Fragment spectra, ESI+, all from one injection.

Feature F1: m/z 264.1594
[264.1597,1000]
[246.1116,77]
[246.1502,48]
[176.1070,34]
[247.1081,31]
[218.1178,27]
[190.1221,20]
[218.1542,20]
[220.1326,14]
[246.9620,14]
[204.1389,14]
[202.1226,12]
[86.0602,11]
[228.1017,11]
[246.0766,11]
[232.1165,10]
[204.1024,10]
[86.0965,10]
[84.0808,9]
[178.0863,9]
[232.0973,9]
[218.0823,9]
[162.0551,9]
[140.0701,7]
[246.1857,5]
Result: Best ion formula, uncertain: C15H22NO3+. It comes off at 2.7 min.

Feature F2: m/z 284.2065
[239.1491,1000] [C10H23O6+ (loss of C2H7N)]
[89.0598,610] [C4H9O2+ (loss of C8H21NO4)]
[133.0860,564] [C6H13O3+ (loss of C6H17NO3)]
[177.1122,103]
[151.0966,60] [C6H15O4+ (loss of C6H15NO2)]
[135.1015,50] [C6H15O3+ (loss of C6H15NO3)]
[195.1228,45] [C8H19O5+ (loss of C4H11NO)]
Result: [M+NH4]+ of C12H26O6; best candidate, uncertain: 3,6,9,12,15-Pentaoxaheptadecan-1-ol, CCOCCOCCOCCOCCOCCO. Class: Organooxygen compounds. Estimated probability 0.55. It comes off at 2.5 min.
Candidates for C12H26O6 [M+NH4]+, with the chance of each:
- 3,6,9,12,15-Pentaoxaheptadecan-1-ol, CCOCCOCCOCCOCCOCCO (0.55)
- other (0.45)

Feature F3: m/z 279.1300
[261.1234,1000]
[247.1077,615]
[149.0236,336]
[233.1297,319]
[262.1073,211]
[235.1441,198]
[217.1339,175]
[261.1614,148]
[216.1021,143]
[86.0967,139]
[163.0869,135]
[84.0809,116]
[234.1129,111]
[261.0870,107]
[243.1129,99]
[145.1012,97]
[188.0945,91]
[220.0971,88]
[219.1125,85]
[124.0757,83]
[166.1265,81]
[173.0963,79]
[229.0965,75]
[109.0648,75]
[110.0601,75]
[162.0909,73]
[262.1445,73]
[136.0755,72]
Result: Fragments with one fitting formula: 136.0755 C8H10NO+, 124.0757 C7H10NO+, 110.0601 C6H8NO+, 109.0648 C7H9O+, 86.0967 C5H12N+, 84.0809 C5H10N+. No confident formula. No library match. It comes off at 2.6 min.

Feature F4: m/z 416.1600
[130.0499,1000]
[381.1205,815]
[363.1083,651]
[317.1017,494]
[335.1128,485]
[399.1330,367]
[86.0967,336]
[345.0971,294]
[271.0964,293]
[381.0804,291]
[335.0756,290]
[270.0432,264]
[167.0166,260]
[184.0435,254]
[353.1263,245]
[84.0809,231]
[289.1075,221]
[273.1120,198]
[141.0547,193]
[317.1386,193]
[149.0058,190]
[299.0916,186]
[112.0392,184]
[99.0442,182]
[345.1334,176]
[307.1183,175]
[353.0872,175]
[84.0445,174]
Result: Mass differences fit NH3 to 399.1330. Fragments with one fitting formula: 141.0547 C7H9O3+, 130.0499 C5H8NO3+, 112.0392 C5H6NO2+, 99.0442 C5H7O2+, 86.0967 C5H12N+, 84.0809 C5H10N+, 84.0445 C4H6NO+. No confident formula. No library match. It comes off at 2.5 min.

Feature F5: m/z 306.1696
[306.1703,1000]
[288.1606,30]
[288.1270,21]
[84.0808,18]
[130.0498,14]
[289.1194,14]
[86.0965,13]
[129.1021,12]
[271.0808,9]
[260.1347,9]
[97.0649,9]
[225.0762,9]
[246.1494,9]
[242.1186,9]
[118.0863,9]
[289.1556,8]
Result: Best ion formula, uncertain: C17H24NO4+. It comes off at 2.4 min.

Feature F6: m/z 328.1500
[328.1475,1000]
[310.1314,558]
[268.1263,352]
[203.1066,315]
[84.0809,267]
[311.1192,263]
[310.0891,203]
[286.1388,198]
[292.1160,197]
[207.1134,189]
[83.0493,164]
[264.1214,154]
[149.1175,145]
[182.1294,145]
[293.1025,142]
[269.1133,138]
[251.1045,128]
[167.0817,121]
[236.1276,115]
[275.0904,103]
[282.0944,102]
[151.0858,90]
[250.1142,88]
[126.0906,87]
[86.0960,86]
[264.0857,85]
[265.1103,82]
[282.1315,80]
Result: Mass differences fit C2H2O to 286.1388. Fragments with one fitting formula: 167.0817 C8H11N2O2+, 149.1175 C7H17O3+, 84.0809 C5H10N+, 83.0493 C5H7O+. No confident formula. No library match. It comes off at 2.5 min.

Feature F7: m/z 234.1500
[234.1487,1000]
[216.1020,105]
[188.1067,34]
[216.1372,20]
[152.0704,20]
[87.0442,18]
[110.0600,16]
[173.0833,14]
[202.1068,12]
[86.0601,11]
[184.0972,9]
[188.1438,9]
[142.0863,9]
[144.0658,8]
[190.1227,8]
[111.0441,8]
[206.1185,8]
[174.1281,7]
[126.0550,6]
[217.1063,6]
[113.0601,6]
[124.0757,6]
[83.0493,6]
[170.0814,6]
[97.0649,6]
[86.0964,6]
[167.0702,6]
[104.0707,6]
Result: Best ion formula, uncertain: C14H20NO2+. It comes off at 2.4 min.

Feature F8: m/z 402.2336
[155.0703,1000] [C8H11O3+]
[111.0441,588] [C6H7O2+]
[99.0441,452] [C5H7O2+]
[113.0598,345] [C6H9O2+]
[385.2063,340] [C16H33O10+ (loss of NH3)]
[87.0442,324] [C4H7O2+]
[367.1011,324]
[144.0656,277] [C6H10NO3+]
[89.0598,270] [C4H9O2+]
[199.0964,252] [C10H15O4+]
[95.0491,240] [C6H7O+]
[349.0916,238]
[84.0446,235] [C4H6NO+]
[83.0493,226] [C5H7O+]
[137.0597,223] [C8H9O2+]
[130.0500,221] [C5H8NO3+]
[321.0965,219]
[81.0337,217] [C5H5O+]
[129.0547,182] [C6H9O3+]
[339.1053,176]
[385.1096,167]
[133.0858,136] [C6H13O3+]
[259.0941,126]
[173.0812,125] [C8H13O4+]
[303.0865,119]
[275.0905,117]
[86.0967,117] [C5H12N+]
[349.1283,114]
Result: Best ion formula, uncertain: C16H36NO10+. Estimated probability 0.53. It comes off at 2.4 min.

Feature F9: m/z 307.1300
[307.1292,1000] [C15H19N2O5+ (precursor)]
[289.1184,231] [C15H17N2O4+ (loss of H2O)]
[261.1245,158] [C14H17N2O3+ (loss of CH2O2)]
[289.1544,100]
[275.1027,93] [C14H15N2O4+ (loss of CH4O)]
[122.0713,70]
[143.0700,70] [C7H11O3+ (loss of C8H8N2O2)]
[97.0650,52] [C6H9O+]
[245.1295,50] [C14H17N2O2+ (loss of CH2O3)]
[263.1394,49] [C14H19N2O3+ (loss of CO2)]
[107.0855,48] [C8H11+]
[271.1066,43]
[290.1029,41] [C15H16NO5+ (loss of NH3)]
[247.1095,40]
[84.0808,35] [C5H10N+]
[125.0597,34] [C7H9O2+ (loss of C8H10N2O3)]
[289.0819,32]
[244.0976,32] [C14H14NO3+ (loss of CH5NO2)]
[86.0965,31] [C5H12N+]
[109.0649,29] [C7H9O+ (loss of C8H10N2O4)]
[85.0284,29] [C4H5O2+]
[243.1111,29] [C11H17NO5+•]
[101.0596,27] [C5H9O2+]
[79.0543,26] [C6H7+]
[153.0907,26] [C9H13O2+ (loss of C6H6N2O3)]
[215.1069,26] [C14H15O2+ (loss of CH4N2O3)]
[124.0754,25] [C7H10NO+ (loss of C8H9NO4)]
[99.0438,24] [C5H7O2+]
Result: Best ion formula, uncertain: C15H19N2O5+. A better scan would help confirm this. Estimated probability 0.89. It comes off at 2.3 min.

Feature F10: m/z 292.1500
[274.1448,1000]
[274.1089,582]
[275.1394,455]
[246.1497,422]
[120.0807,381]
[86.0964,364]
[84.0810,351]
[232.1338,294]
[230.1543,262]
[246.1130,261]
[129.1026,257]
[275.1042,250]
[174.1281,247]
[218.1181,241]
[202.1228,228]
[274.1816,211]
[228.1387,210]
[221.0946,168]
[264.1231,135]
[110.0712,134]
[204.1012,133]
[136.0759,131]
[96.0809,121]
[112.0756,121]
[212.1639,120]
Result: Fragments with one fitting formula: 174.1281 C12H16N+, 136.0759 C8H10NO+, 129.1026 C6H13N2O+, 120.0807 C8H10N+, 112.0756 C6H10NO+, 110.0712 C5H8N3+, 96.0809 C6H10N+, 86.0964 C5H12N+, 84.0810 C5H10N+. No confident formula. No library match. It comes off at 2.5 min.

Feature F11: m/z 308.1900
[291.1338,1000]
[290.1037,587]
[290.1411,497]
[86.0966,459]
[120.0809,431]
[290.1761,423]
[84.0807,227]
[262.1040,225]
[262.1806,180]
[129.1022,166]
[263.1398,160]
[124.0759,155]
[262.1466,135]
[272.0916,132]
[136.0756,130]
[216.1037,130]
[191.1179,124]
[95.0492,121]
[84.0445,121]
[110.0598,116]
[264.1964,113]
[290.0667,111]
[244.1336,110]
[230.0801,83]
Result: Fragments with one fitting formula: 120.0809 C8H10N+, 95.0492 C6H7O+, 86.0966 C5H12N+, 84.0807 C5H10N+, 84.0445 C4H6NO+. No confident formula. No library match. It comes off at 2.7 min.

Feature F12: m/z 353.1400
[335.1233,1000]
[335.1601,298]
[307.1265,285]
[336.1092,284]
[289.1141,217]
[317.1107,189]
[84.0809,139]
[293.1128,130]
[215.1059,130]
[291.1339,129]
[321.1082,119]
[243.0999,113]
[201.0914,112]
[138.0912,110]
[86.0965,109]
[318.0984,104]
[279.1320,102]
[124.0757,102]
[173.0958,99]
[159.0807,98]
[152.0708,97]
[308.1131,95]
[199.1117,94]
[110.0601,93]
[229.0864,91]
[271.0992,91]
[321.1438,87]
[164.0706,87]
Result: Reads as metal adduct ion. Estimated probability 0.64. It comes off at 2.7 min.

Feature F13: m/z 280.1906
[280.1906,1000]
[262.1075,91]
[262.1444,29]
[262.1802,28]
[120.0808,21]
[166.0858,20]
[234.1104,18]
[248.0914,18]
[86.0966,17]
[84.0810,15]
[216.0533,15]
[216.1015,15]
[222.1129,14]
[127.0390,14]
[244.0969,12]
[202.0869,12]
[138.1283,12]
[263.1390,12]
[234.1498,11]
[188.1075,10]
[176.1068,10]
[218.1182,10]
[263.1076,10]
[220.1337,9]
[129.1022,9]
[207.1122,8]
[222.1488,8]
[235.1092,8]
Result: The ion is C16H26NO3+. A better scan would help confirm this. It comes off at 2.6 min.

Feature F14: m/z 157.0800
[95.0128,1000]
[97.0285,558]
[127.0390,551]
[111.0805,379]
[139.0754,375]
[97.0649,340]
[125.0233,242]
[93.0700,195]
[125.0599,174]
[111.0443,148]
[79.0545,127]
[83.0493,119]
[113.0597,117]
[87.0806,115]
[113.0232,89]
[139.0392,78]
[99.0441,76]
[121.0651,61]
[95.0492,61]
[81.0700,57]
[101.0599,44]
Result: Fragments with one fitting formula: 93.0700 C7H9+, 81.0700 C6H9+, 79.0545 C6H7+. No confident formula. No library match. It comes off at 2.6 min.

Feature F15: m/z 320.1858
[320.1858,1000] [C18H26NO4+ (precursor)]
[114.0914,108] [C6H12NO+]
[246.1491,43] [C15H20NO2+ (loss of C3H6O2)]
[302.1466,36]
[302.1791,24]
[206.0499,22]
[176.1431,22] [C12H18N+ (loss of C6H8O4)]
[84.0809,20] [C5H10N+]
[146.0450,19] [C5H8NO4+ (loss of C13H18)]
[86.0966,16] [C5H12N+]
[239.0914,15]
[230.1543,15] [C15H20NO+ (loss of C3H6O3)]
[303.1340,14]
[285.0955,13]
[258.1504,13]
[257.1007,12]
[267.0860,11]
[143.0702,10] [C7H11O3+ (loss of C11H15NO)]
[129.1025,10]
[302.1064,10]
[157.0762,10]
[110.0712,9]
[192.0498,9]
[84.0443,9] [C4H6NO+]
[302.1187,7]
[221.0815,6] [C12H13O4+ (loss of C6H13N)]
[303.1028,5]
[276.1659,5]
Result: Best ion formula, uncertain: C18H26NO4+. Estimated probability 0.75. It comes off at 2.6 min.

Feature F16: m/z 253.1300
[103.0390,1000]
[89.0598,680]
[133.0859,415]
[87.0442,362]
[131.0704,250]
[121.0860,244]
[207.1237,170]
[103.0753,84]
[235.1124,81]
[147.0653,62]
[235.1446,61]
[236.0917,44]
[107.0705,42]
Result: Mass differences fit CH2O2 to 207.1237. Fragments with one fitting formula: 147.0653 C6H11O4+, 133.0859 C6H13O3+, 131.0704 C6H11O3+, 121.0860 C5H13O3+, 103.0753 C5H11O2+, 103.0390 C4H7O3+, 89.0598 C4H9O2+, 87.0442 C4H7O2+. Formula candidates: C11H17N4O3+ (84% of fragment height). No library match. It comes off at 2.5 min.

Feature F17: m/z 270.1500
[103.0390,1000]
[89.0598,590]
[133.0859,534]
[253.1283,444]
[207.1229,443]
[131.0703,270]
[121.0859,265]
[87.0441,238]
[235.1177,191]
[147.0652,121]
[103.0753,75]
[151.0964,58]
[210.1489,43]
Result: Fragments with one fitting formula: 151.0964 C6H15O4+, 133.0859 C6H13O3+, 121.0859 C5H13O3+, 103.0753 C5H11O2+, 89.0598 C4H9O2+, 87.0441 C4H7O2+. No confident formula. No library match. It comes off at 2.5 min.

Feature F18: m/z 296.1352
[164.0932,1000] [C7H10N5+ (loss of C5H8O4)]
[296.1363,208] [C12H18N5O4+ (precursor)]
Result: Tentatively n6-ethyladenosine, CCNc1ncnc2c1ncn2C1OC(CO)C(O)C1O or a related isomer (C12H17N5O4, [M+H]+). Class: Purine nucleosides. Estimated probability 0.65. It comes off at 2.4 min.
Candidates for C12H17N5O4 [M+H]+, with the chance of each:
- N6,N6-Dimethyladenosine, CN(C)c1ncnc2c1ncn2C1OC(CO)C(O)C1O (0.11)
- n6-ethyladenosine, CCNc1ncnc2c1ncn2C1OC(CO)C(O)C1O (0.07)
- other (0.82)

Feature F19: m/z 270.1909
[89.0598,1000] [C4H9O2+ (loss of C7H19NO4)]
[239.1490,966] [C10H23O6+ (loss of CH5N)]
[133.0860,943] [C6H13O3+ (loss of C5H15NO3)]
[103.0390,540] [C4H7O3+ (loss of C7H21NO3)]
[235.1066,303]
[207.1229,223] [C9H19O5+ (loss of C2H9NO)]
[253.1286,218]
[87.0441,156] [C4H7O2+ (loss of C7H21NO4)]
[203.0813,145]
[121.0860,142] [C5H13O3+ (loss of C6H15NO3)]
[131.0704,135] [C6H11O3+ (loss of C5H17NO3)]
[177.1122,113] [C8H17O4+ (loss of C3H11NO2)]
[193.0982,90]
[151.0968,86] [C6H15O4+ (loss of C5H13NO2)]
[210.1490,81]
[195.1227,53] [C8H19O5+ (loss of C3H9NO)]
[252.1584,51]
[147.0650,48] [C6H11O4+ (loss of C5H17NO2)]
[252.0841,43]
[252.1260,43]
Result: Ion C11H28NO6+, likely [M+NH4]+ of C11H24O6; structure open. Estimated probability 0.77. It comes off at 2.4 min.
Candidates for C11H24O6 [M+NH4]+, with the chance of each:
- 2,5,8,11,14-Pentaoxahexadecan-16-ol, COCCOCCOCCOCCOCCO (0.10)
- other (0.90)

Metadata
Source given for the study: environmental samples
MS platform: Q Exactive
Study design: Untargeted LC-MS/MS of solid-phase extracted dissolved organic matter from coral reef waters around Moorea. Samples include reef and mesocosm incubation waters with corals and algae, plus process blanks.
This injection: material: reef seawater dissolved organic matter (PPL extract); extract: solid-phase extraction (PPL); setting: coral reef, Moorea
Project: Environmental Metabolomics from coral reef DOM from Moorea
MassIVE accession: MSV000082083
